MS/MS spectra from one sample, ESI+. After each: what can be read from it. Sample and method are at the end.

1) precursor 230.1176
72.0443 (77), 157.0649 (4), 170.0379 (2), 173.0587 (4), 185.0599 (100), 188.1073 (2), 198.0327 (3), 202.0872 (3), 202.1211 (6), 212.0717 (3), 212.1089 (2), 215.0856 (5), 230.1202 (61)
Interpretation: Precursor loses C2H7N to 185.0599. Tentative formulas, best first: C14H16NO2+ (56% of fragment height). The first would be C14H15NO2 as [M+H]+. If C14H16NO2+: main product ions: 185.0599 C12H9O2+, 72.0443 C3H6NO+. Elutes at 8.8 min.

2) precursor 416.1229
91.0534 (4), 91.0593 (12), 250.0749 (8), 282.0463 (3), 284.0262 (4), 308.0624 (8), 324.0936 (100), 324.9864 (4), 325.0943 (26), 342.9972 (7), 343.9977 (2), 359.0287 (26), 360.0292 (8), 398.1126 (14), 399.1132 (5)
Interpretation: Precursor loses H2O to 398.1126. Tentative formulas, best first: C14H26NO11S+ (56% of fragment height). Elutes at 13.4 min.

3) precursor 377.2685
81.0697 (14, C6H9+), 95.0853 (14, C7H11+), 109.1010 (13, C8H13+), 119.0854 (15, C9H11+), 121.1011 (20, C9H13+), 131.0855 (18, C10H11+), 133.1012 (22, C10H13+), 135.1168 (15, C10H15+), 145.1012 (19, C11H13+), 147.1168 (19, C11H15+), 159.1169 (21, C12H15+), 161.1325 (21, C12H17+), 171.1170 (15, C13H15+), 173.1325 (26, C13H17+), 175.1482 (22, C13H19+), 183.1167 (13, C14H15+), 185.1325 (16, C14H17+), 187.1482 (31, C14H19+), 197.1323 (15, C15H17+), 199.1481 (14, C15H19+), 201.1638 (44, C15H21+), 211.1483 (14), 225.1640 (15), 243.2106 (23, C18H27+), 257.2263 (16, C19H29+), 267.2109 (63, C20H27+), 285.2214 (100, C20H29O+ (loss of C3H8O3)), 377.2697 (33, C23H37O4+ precursor)
Interpretation: Probably MG 20:5, C23H36O4, as [M+H]+. (p = 0.81). Elutes at 18.1 min.

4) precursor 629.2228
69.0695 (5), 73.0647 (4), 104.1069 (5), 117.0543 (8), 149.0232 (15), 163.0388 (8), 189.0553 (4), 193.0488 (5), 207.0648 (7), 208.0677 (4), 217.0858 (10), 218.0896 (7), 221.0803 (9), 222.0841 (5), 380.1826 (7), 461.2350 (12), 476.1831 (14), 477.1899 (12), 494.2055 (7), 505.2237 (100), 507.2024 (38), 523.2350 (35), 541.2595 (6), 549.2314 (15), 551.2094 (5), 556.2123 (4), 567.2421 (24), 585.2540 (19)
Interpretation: Low-mass fragments fit 117.0543 C5H9O3+, 104.1069 C5H14NO+. Elutes at 18.1 min.

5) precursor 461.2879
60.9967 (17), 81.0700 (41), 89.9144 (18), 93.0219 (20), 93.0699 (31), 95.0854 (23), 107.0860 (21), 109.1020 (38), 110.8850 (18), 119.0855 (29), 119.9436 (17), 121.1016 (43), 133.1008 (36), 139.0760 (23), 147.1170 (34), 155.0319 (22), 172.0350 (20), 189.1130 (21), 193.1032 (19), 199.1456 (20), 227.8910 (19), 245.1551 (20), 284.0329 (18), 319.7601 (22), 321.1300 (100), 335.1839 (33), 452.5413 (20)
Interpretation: Low-mass fragments fit 147.1170 C11H15+, 139.0760 C8H11O2+, 133.1008 C10H13+, 121.1016 C9H13+, 119.0855 C9H11+, 107.0860 C8H11+, 95.0854 C7H11+, 93.0699 C7H9+, 81.0700 C6H9+. Tentative formulas, best first: C25H42NaO6+ (69% of fragment height). Elutes at 20.8 min.

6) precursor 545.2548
446.2527 (2), 457.2400 (4), 458.2465 (22), 474.2405 (8), 475.2630 (2), 485.2338 (12, C32H29N4O+ (loss of C2H4O2)), 486.1532 (3), 486.1843 (2), 486.2417 (44), 487.2329 (3), 490.2366 (18, C33H32NO3+ (loss of CHN3)), 500.2339 (2), 501.2249 (7), 502.1440 (4), 502.1761 (6), 502.2363 (85), 503.2418 (7), 513.2288 (5, C33H29N4O2+ (loss of CH4O)), 514.1750 (4), 514.2365 (55, C33H30N4O2+•), 515.2440 (14, C33H31N4O2+ (loss of CH2O)), 517.2631 (6), 529.2335 (5), 530.1314 (3), 530.1667 (5), 530.2311 (56, C33H30N4O3+•), 531.2504 (2), 545.2551 (100, C34H33N4O3+ precursor)
Interpretation: Best ion formula, uncertain: C34H33N4O3+. This ion alone may not settle the call. (p = 0.80). Elutes at 22.1 min.

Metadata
Source given for the study: environmental samples
MS platform: Q Exactive
Preparation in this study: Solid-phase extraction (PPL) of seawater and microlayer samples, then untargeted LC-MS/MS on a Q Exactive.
Material: total organic matter
Extract: solid-phase extraction (PPL)
Setting: seaspray mesocosm
Dataset: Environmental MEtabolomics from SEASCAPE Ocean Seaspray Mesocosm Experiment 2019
